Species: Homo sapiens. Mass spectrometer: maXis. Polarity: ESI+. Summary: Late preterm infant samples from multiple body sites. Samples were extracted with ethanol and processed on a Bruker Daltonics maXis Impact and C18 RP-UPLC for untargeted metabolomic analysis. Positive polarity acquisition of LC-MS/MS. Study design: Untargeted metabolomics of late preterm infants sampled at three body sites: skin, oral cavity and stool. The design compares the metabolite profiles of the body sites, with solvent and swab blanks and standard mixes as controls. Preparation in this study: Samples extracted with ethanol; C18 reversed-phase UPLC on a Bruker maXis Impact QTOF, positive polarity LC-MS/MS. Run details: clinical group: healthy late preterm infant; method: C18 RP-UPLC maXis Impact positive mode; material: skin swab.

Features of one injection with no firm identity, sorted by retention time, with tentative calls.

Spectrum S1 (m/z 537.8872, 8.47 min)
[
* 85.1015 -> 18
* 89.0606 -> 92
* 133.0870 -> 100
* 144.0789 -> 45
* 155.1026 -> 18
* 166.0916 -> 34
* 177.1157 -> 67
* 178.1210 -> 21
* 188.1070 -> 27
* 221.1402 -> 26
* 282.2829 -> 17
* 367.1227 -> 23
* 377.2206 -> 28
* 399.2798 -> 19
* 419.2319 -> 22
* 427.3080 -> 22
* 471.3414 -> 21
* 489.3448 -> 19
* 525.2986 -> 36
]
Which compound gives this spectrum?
Fragments with one fitting formula: 89.0606 C4H9O2+, 85.1015 C6H13+.

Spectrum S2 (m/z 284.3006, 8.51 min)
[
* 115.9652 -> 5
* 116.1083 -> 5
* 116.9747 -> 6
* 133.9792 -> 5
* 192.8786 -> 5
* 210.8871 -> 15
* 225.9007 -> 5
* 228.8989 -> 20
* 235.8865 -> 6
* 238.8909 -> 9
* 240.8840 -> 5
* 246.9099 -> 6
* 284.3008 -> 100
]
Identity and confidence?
Reads as inorganic or metal-containing ion. A better scan would help confirm this. (p = 0.61)

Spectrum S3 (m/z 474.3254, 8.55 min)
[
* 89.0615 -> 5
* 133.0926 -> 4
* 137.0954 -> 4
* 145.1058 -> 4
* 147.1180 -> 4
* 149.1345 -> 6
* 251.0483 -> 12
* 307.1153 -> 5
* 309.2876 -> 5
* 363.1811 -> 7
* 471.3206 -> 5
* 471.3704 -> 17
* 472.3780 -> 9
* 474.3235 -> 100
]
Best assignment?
Fragments with one fitting formula: 149.1345 C11H17+, 89.0615 C4H9O2+.
